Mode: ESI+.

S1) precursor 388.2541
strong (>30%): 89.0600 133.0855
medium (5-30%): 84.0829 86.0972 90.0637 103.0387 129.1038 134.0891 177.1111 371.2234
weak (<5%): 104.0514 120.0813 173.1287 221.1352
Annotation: Likely Octaethylene glycol, OCCOCCOCCOCCOCCOCCOCCOCCO (C16H34O9, [M+NH4]+). Class: Organooxygen compounds. Elutes at 2.9 min.
Candidates for C16H34O9 [M+NH4]+, with the chance of each: Octaethylene glycol, OCCOCCOCCOCCOCCOCCOCCOCCO 88% | other 12%
Assigned peaks: 89.0600: C4H9O2+ | 103.0387: C4H7O3+ | 133.0855: C6H13O3+ | 177.1111: C8H17O4+

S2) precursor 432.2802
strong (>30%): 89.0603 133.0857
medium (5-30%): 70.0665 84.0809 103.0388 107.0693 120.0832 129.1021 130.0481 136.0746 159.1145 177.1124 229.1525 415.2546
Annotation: Likely Nonaethylene glycol, OCCOCCOCCOCCOCCOCCOCCOCCOCCO (C18H38O10, [M+NH4]+). Class: Organooxygen compounds. Elutes at 3.0 min.
Candidates for C18H38O10 [M+NH4]+, with the chance of each: Nonaethylene glycol, OCCOCCOCCOCCOCCOCCOCCOCCOCCO 83% | other 17%
Assigned peaks: 89.0603: C4H9O2+ | 103.0388: C4H7O3+ | 107.0693: C4H11O3+ | 133.0857: C6H13O3+ | 177.1124: C8H17O4+ | 415.2546: C18H39O10+ loss of NH3

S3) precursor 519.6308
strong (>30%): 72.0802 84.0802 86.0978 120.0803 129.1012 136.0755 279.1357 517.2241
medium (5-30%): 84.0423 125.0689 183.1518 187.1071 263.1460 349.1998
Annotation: By mass alone: 136.0755 C8H10NO+, 120.0803 C8H10N+, 84.0802 C5H10N+, 72.0802 C4H10N+. Elutes at 3.2 min.

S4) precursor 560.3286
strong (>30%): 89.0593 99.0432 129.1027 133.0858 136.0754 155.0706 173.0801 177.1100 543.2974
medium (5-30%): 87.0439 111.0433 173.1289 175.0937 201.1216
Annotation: The ion is C24H50NO13+. This scan alone may not settle the call. Elutes at 3.2 min.
Assigned peaks: 87.0439: C4H7O2+ | 89.0593: C4H9O2+ | 99.0432: C5H7O2+ | 111.0433: C6H7O2+ | 133.0858: C6H13O3+ | 155.0706: C8H11O3+ | 173.0801: C8H13O4+

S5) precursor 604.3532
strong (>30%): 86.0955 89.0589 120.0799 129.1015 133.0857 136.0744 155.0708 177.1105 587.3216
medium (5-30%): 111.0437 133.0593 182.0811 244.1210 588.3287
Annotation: The ion is C26H54NO14+. This scan alone may not settle the call. Elutes at 3.4 min.

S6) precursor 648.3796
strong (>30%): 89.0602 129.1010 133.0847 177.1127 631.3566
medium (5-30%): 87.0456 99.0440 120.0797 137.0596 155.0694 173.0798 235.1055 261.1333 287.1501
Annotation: Ion C28H58NO15+, likely [M+NH4]+ of C28H54O15; structure open. Elutes at 3.4 min.
Candidates for C28H54O15 [M+NH4]+, with the chance of each: O=C(O)CCCCC(=O)OCCOCCOCCOCCOCCOCCOCCOCCOCCOCCOCCO 12% | O=C(CCCCC(=O)OCCOCCOCCOCCOCCOCCO)OCCOCCOCCOCCOCCO (in silico) 5% | OCCOCCOCCOCCOCCOCCOC1COC2C(OCCOCCOCCOCCOCCO)COC12 (in silico) 5% | other 78%
Assigned peaks: 89.0602: C4H9O2+ | 99.0440: C5H7O2+ | 137.0596: C8H9O2+ | 155.0694: C8H11O3+ | 173.0798: C8H13O4+ | 177.1127: C8H17O4+ | 261.1333: C12H21O6+ | 287.1501: C14H23O6+

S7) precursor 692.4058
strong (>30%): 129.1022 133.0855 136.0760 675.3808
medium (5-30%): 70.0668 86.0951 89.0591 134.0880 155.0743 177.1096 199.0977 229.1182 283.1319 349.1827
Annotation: The ion is C30H62NO16+. This scan alone may not settle the call. Elutes at 3.5 min.

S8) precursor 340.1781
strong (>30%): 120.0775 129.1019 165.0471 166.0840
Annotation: Ion formula probably C14H30NO6S+. This scan alone may not settle the call. Much of the strong signal is not assigned to this ion. Elutes at 3.5 min.

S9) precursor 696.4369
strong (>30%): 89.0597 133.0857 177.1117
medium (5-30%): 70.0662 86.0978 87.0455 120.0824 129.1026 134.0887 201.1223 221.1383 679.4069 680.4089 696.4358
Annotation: Likely HO-PEG15-OH, OCCOCCOCCOCCOCCOCCOCCOCCOCCOCCOCCOCCOCCOCCOCCO (C30H62O16, [M+NH4]+). This scan alone may not settle the call. Elutes at 3.6 min.
Candidates for C30H62O16 [M+NH4]+, with the chance of each: HO-PEG15-OH, OCCOCCOCCOCCOCCOCCOCCOCCOCCOCCOCCOCCOCCOCCOCCO 79% | other 21%
Assigned peaks: 89.0597: C4H9O2+ | 133.0857: C6H13O3+ | 177.1117: C8H17O4+ | 221.1383: C10H21O5+ | 680.4089: C29H62NO16+ loss of CH4 | 696.4358: C30H66NO16+ precursor

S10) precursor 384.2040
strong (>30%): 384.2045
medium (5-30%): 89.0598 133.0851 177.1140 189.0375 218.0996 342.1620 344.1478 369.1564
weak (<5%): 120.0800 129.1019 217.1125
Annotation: By mass alone: 120.0800 C8H10N+, 89.0598 C4H9O2+. Elutes at 3.7 min.

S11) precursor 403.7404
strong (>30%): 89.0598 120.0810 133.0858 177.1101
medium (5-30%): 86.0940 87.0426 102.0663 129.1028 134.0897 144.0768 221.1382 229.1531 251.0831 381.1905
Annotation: By mass alone: 133.0858 C6H13O3+, 129.1028 C6H13N2O+, 120.0810 C8H10N+, 89.0598 C4H9O2+. Elutes at 3.7 min.

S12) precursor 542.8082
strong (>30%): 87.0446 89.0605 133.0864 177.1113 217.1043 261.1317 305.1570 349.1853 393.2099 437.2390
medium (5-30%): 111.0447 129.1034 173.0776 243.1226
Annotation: By mass alone: 133.0864 C6H13O3+, 111.0447 C6H7O2+, 87.0446 C4H7O2+. Elutes at 3.7 min.

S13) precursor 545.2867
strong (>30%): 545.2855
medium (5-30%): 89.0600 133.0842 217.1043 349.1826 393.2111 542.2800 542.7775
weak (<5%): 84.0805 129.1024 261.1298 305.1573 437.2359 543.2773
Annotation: By mass alone: 129.1024 C6H13N2O+, 89.0600 C4H9O2+, 84.0805 C5H10N+. Elutes at 3.7 min.

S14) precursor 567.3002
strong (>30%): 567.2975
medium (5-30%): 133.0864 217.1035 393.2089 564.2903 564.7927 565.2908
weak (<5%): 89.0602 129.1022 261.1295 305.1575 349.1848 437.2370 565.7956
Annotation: By mass alone: 133.0864 C6H13O3+, 129.1022 C6H13N2O+, 89.0602 C4H9O2+. Elutes at 3.8 min.

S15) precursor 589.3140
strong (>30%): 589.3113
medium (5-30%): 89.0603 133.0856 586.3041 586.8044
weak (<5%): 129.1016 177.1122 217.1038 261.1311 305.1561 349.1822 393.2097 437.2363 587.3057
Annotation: By mass alone: 89.0603 C4H9O2+. Elutes at 3.8 min.

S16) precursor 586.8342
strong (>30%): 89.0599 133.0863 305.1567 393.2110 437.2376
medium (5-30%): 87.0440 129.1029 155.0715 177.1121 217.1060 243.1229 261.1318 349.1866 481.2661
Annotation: By mass alone: 133.0863 C6H13O3+, 129.1029 C6H13N2O+, 89.0599 C4H9O2+, 87.0440 C4H7O2+. Elutes at 3.8 min.

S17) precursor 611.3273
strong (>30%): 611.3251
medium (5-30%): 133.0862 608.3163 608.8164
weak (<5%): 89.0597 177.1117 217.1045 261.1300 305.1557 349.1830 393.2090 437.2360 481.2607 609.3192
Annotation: By mass alone: 133.0862 C6H13O3+, 89.0597 C4H9O2+. Elutes at 3.9 min.

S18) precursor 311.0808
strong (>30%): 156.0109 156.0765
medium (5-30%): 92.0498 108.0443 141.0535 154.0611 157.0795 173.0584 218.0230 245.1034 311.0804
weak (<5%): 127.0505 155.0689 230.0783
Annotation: Likely Sulfadimethoxine, COc1cc(NS(=O)(=O)c2ccc(N)cc2)nc(OC)n1 (C12H14N4O4S, [M+H]+). Class: Benzene and substituted derivatives. Elutes at 3.9 min.
Candidates for C12H14N4O4S [M+H]+, with the chance of each: Sulfadimethoxine, COc1cc(NS(=O)(=O)c2ccc(N)cc2)nc(OC)n1 79% | sulphamoprine, COc1cc(OC)nc(NS(=O)(=O)c2ccc(N)cc2)n1 9% | Sulfadoxine, COc1ncnc(NS(=O)(=O)c2ccc(N)cc2)c1OC 5% | other 7%
Assigned peaks: 92.0498: C6H6N+ | 108.0443: C6H6NO+ | 154.0611: C6H8N3O2+ | 156.0109: C6H6NO2S+ | 156.0765: C6H10N3O2+ | 218.0230: C6H8N3O4S+ loss of C6H7N | 245.1034: C12H13N4O2+ loss of H2O2S | 311.0804: C12H15N4O4S+ precursor

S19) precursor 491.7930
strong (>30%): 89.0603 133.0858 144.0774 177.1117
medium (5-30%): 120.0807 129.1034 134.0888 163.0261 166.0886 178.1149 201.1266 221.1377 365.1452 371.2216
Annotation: By mass alone: 133.0858 C6H13O3+, 120.0807 C8H10N+, 89.0603 C4H9O2+. Elutes at 3.9 min.

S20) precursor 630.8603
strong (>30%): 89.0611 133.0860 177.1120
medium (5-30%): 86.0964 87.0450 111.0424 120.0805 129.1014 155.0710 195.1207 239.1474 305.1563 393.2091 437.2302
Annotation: By mass alone: 133.0860 C6H13O3+, 120.0805 C8H10N+, 86.0964 C5H12N+. Elutes at 4.0 min.

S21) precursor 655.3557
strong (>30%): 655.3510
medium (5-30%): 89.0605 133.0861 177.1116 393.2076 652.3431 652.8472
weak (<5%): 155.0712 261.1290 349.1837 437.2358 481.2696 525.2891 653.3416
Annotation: Ion formula probably C30H55O15+. This scan alone may not settle the call. Elutes at 4.0 min.
Assigned peaks: 89.0605: C4H9O2+ | 133.0861: C6H13O3+ | 177.1116: C8H17O4+ | 349.1837: C16H29O8+ | 437.2358: C20H37O10+ | 525.2891: C24H45O12+ | 655.3510: C30H55O15+ precursor

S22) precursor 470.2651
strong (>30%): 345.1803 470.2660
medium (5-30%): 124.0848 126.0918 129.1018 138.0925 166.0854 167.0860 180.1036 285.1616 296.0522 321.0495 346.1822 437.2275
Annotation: Ion formula probably C26H36N3O5+. Possibly formed in the source. Elutes at 4.0 min.
Assigned peaks: 126.0918: C7H12NO+ | 129.1018: C6H13N2O+ | 166.0854: C9H12NO2+ | 167.0860: C13H11+ | 345.1803: C19H25N2O4+ | 470.2660: C26H36N3O5+ precursor

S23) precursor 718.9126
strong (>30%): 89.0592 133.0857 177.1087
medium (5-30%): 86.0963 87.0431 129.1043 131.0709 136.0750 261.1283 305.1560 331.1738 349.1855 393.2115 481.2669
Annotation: By mass alone: 133.0857 C6H13O3+, 131.0709 C6H11O3+, 89.0592 C4H9O2+, 86.0963 C5H12N+. Elutes at 4.1 min.

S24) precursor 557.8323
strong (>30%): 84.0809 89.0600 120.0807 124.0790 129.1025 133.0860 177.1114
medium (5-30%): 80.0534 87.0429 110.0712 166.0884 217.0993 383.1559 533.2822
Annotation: By mass alone: 133.0860 C6H13O3+, 129.1025 C6H13N2O+, 120.0807 C8H10N+, 110.0712 C5H8N3+, 89.0600 C4H9O2+, 84.0809 C5H10N+. Elutes at 4.1 min.

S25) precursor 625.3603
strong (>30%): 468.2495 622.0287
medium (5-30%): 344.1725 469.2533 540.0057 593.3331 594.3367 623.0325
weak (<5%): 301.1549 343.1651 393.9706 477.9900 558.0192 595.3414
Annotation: The ion is C34H49N4O7+. This scan alone may not settle the call. Much of the strong signal is not assigned to this ion. Elutes at 4.2 min.

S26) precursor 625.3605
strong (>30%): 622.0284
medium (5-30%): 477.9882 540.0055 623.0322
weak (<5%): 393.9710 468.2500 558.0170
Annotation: The ion is C34H49N4O7+. This scan alone may not settle the call. Much of the strong signal is not assigned to this ion. Elutes at 4.2 min.

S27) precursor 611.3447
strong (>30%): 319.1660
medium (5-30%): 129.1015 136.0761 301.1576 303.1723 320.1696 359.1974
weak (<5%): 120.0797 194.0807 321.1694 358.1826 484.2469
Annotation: Ion C33H47N4O7+, likely [M+H]+ of C33H46N4O7; structure open. Class: Tetrapyrroles and derivatives. This scan alone may not settle the call. Elutes at 4.4 min.
Assigned peaks: 129.1015: C6H13N2O+ | 136.0761: C8H10NO+ | 194.0807: C10H12NO3+ | 301.1576: C22H21O+ | 303.1723: C20H21N3+• | 319.1660: C17H23N2O4+ | 359.1974: C20H27N2O4+

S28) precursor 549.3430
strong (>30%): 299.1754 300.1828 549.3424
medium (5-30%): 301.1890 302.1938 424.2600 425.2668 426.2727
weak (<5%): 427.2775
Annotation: Ion C32H45N4O4+, likely [M+H]+ of C32H44N4O4; structure open. Class: Tetrapyrroles and derivatives. This scan alone may not settle the call. Elutes at 4.6 min.
Assigned peaks: 299.1754: C18H23N2O2+ | 300.1828: C18H24N2O2+• | 424.2600: C25H34N3O3+ | 426.2727: C25H36N3O3+ | 549.3424: C32H45N4O4+ precursor

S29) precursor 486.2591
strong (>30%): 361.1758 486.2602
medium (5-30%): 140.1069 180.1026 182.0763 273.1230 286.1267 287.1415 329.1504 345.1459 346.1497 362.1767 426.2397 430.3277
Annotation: Ion C26H36N3O6+, likely [M+H]+ of C26H35N3O6; structure open. Elutes at 4.7 min.
Assigned peaks: 140.1069: C8H14NO+ | 180.1026: C10H14NO2+ | 182.0763: C4H12N3O5+ | 273.1230: C15H17N2O3+ | 329.1504: C18H21N2O4+ | 345.1459: C18H21N2O5+ | 361.1758: C19H25N2O5+ | 486.2602: C26H36N3O6+ precursor

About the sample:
Species: Homo sapiens
MS platform: maXis
Preparation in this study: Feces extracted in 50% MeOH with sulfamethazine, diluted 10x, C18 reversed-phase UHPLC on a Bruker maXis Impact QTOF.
Sample metadata: clinical group: HIV infection with opioid and methamphetamine addiction; treatment: with buffer; extract: 50% methanol; method: C18 RP-UHPLC, Bruker maXis Impact; material: feces
Title: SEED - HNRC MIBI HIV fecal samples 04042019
Tags: CMI, SEED, HIV, fecal, Human
MassIVE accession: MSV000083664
